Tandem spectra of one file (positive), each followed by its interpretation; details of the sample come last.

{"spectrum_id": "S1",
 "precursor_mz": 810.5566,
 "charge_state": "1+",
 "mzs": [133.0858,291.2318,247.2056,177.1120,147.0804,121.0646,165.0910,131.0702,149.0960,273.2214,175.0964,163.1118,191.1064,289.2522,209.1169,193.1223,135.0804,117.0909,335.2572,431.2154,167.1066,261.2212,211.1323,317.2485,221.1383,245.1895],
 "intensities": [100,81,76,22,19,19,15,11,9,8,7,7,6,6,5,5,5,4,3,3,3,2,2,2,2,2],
 "ion": ["C6H13O3+","C19H31O2+","C17H27O+","C8H17O4+","C10H11O+","C8H9O+","C10H13O2+","C6H11O3+","C10H13O+","C19H29O+","C8H15O4+","C11H15O+","C12H15O2+","C20H33O+","C12H17O3+","C12H17O2+","C9H11O+","C6H13O2+","","","","","","","",""]}
[M+NH4]+ of C41H76O14; a weak lead is CCCCCCCCCc1ccc(OCCOCCOCCOCCOCCOCCOCCOCCOCCOCCOCCOCCOCCO)cc1 or something close to it. Class: Phenol ethers. Eluted at 6.1 min.
Ranked candidates for C41H76O14 [M+NH4]+: CCCCCCCCCc1ccc(OCCOCCOCCOCCOCCOCCOCCOCCOCCOCCOCCOCCOCCO)cc1 0.38; CCC(C)CCC(CC)c1ccc(OCCOCCOCCOCCOCCOCCOCCOCCOCCOCCOCCOCCOCCO)cc1 0.06; CCCCCCC(C)(C)c1ccc(OCCOCCOCCOCCOCCOCCOCCOCCOCCOCCOCCOCCOCCO)cc1 0.05; CCCCCC(C)(CC)c1ccc(OCCOCCOCCOCCOCCOCCOCCOCCOCCOCCOCCOCCOCCO)cc1 0.04; something else 0.47

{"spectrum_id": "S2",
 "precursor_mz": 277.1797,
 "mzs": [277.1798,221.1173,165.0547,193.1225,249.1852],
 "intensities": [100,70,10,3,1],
 "ion": ["C17H25O3+ (precursor)","C13H17O3+ (loss of C4H8)","C9H9O3+ (loss of C8H16)","C12H17O2+ (loss of C5H8O)",""]}
C17H25O3+; most likely C17H24O3 as [M+H]+. No structure assigned. Eluted at 4.7 min.

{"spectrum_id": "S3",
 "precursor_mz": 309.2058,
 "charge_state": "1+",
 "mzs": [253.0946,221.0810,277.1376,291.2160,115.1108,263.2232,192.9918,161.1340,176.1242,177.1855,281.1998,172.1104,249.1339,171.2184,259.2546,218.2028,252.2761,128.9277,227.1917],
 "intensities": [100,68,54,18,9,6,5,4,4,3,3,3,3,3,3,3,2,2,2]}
The ion is C18H29O4+. A better scan would help confirm this. Much of the strong signal is not assigned to this ion. Eluted at 5.2 min.

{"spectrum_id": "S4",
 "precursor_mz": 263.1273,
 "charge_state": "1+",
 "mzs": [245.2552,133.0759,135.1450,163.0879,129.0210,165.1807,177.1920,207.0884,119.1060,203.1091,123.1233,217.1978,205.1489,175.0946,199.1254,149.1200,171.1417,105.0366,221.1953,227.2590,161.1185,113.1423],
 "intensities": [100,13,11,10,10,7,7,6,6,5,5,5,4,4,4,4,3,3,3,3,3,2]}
The ion is C15H19O4+. A better scan would help confirm this. Much of the strong signal is not assigned to this ion. Eluted at 5.9 min.

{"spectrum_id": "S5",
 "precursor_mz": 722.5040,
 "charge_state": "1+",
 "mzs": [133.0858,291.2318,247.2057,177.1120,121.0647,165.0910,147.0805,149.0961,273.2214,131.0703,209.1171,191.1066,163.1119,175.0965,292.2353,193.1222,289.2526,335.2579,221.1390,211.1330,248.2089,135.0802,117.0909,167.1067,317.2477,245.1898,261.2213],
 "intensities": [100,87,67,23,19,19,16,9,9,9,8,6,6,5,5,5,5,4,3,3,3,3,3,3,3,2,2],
 "ion": ["C6H13O3+","C19H31O2+","C17H27O+","C8H17O4+","C8H9O+","C10H13O2+","C10H11O+","C10H13O+","C19H29O+","C6H11O3+","C12H17O3+","C12H15O2+","C11H15O+","C8H15O4+","","C12H17O2+","C20H33O+","","","","","","","","","",""]}
[M+NH4]+ of C37H68O12; a weak lead is CCCCCCCCCc1ccc(OCCOCCOCCOCCOCCOCCOCCOCCOCCOCCOCCO)cc1 or something close to it. Class: Phenol ethers. Eluted at 6.2 min.
Ranked candidates for C37H68O12 [M+NH4]+: CCCCCCCCCc1ccc(OCCOCCOCCOCCOCCOCCOCCOCCOCCOCCOCCO)cc1 0.39; CCCCCCC(C)(C)c1ccc(OCCOCCOCCOCCOCCOCCOCCOCCOCCOCCOCCO)cc1 0.05; CCC(C)CCC(CC)c1ccc(OCCOCCOCCOCCOCCOCCOCCOCCOCCOCCOCCO)cc1 0.05; CCCCCC(C)(CC)c1ccc(OCCOCCOCCOCCOCCOCCOCCOCCOCCOCCOCCO)cc1 0.04; something else 0.47

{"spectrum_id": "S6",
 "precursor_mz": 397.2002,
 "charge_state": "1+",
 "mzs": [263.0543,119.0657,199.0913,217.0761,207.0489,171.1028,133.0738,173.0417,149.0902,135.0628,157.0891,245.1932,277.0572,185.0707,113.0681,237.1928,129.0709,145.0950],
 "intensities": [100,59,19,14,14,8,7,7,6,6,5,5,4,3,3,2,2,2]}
The ion is C24H29O5+. A better scan would help confirm this. Much of the strong signal is not assigned to this ion. Eluted at 5.8 min.

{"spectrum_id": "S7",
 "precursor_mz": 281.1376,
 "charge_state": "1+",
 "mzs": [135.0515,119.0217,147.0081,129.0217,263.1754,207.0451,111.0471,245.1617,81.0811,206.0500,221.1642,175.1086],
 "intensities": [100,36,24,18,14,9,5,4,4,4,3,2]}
The ion is C15H21O5+. A better scan would help confirm this. Much of the strong signal is not assigned to this ion. Eluted at 4.2 min.

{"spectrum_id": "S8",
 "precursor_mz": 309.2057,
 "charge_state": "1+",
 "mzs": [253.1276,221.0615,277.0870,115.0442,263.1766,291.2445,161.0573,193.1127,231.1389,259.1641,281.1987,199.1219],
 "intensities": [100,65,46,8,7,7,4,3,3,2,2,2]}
The ion is C18H29O4+. A better scan would help confirm this. Much of the strong signal is not assigned to this ion. Eluted at 4.8 min.

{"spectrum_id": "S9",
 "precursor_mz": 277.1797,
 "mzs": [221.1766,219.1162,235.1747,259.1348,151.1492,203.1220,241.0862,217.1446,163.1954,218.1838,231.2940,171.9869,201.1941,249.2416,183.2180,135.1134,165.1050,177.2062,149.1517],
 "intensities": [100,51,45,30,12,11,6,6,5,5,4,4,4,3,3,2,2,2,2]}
The ion is C17H25O3+. A better scan would help confirm this. Much of the strong signal is not assigned to this ion. Eluted at 5.3 min.

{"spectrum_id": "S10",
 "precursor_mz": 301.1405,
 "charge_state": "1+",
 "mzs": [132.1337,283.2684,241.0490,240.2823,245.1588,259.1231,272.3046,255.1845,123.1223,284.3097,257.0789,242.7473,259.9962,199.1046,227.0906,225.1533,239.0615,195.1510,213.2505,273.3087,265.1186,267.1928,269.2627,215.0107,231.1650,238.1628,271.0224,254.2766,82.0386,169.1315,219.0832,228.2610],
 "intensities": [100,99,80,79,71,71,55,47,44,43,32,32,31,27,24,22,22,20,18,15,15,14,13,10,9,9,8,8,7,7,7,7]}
Ion formula probably C16H22NaO4+. A better scan would help confirm this. Eluted at 5.6 min.

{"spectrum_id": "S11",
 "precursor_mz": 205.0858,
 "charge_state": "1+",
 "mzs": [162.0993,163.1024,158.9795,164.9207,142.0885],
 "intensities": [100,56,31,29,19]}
Ion formula probably C12H13O3+. A better scan would help confirm this. Eluted at 5.2 min.

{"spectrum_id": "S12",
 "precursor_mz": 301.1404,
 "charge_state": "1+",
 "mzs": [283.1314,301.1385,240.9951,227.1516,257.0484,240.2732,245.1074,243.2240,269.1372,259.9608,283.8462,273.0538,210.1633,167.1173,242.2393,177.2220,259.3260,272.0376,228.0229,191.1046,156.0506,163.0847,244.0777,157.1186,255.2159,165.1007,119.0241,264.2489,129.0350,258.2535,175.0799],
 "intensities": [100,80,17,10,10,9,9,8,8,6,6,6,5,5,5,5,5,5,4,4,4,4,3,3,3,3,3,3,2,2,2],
 "ion": ["C16H20NaO3+ (loss of H2O)","C16H22NaO4+ (precursor)","","","","","","","","","","","","","","","","","","","","","","","","","","","","",""]}
Ion formula probably C16H22NaO4+. Eluted at 4.4 min.

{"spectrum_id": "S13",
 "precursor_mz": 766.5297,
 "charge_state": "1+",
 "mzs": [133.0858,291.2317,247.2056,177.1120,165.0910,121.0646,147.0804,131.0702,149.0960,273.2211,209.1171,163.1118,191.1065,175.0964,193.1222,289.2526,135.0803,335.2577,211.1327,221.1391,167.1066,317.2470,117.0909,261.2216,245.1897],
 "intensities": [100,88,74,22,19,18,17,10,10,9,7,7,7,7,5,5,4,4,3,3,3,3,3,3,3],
 "ion": ["C6H13O3+","C19H31O2+","C17H27O+","C8H17O4+","C10H13O2+","C8H9O+","C10H11O+","C6H11O3+","C10H13O+","C19H29O+","C12H17O3+","C11H15O+","C12H15O2+","C8H15O4+","C12H17O2+","C20H33O+","","","","","","","","",""]}
[M+NH4]+ of C39H72O13; a weak lead is CCCCCCCCCc1ccc(OCCOCCOCCOCCOCCOCCOCCOCCOCCOCCOCCOCCO)cc1 or something close to it. Class: Phenol ethers. Eluted at 6.2 min.
Ranked candidates for C39H72O13 [M+NH4]+: CCCCCCCCCc1ccc(OCCOCCOCCOCCOCCOCCOCCOCCOCCOCCOCCOCCO)cc1 0.36; CCC(C)CCC(CC)c1ccc(OCCOCCOCCOCCOCCOCCOCCOCCOCCOCCOCCOCCO)cc1 0.04; CCCCCCC(C)(C)c1ccc(OCCOCCOCCOCCOCCOCCOCCOCCOCCOCCOCCOCCO)cc1 0.03; something else 0.57

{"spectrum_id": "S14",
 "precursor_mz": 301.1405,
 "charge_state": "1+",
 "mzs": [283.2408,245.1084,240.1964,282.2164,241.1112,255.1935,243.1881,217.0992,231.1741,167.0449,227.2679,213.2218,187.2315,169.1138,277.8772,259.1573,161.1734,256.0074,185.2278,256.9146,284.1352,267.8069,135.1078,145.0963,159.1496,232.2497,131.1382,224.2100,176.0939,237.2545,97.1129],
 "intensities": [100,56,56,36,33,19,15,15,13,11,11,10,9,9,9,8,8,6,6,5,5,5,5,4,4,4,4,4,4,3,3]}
Ion formula probably C16H22NaO4+. This ion alone may not settle the call. Eluted at 6.3 min.

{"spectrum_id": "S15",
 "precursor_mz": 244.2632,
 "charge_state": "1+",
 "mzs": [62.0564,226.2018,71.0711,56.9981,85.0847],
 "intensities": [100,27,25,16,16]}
Ion formula probably C15H34NO+. Much of the strong signal is not assigned to this ion. Eluted at 6.1 min.

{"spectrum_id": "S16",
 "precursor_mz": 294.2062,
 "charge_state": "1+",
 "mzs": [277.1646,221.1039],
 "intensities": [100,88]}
The ion is C17H28NO3+. A better scan would help confirm this. Eluted at 5.0 min.

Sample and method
Organism or sample type: Homo sapiens
This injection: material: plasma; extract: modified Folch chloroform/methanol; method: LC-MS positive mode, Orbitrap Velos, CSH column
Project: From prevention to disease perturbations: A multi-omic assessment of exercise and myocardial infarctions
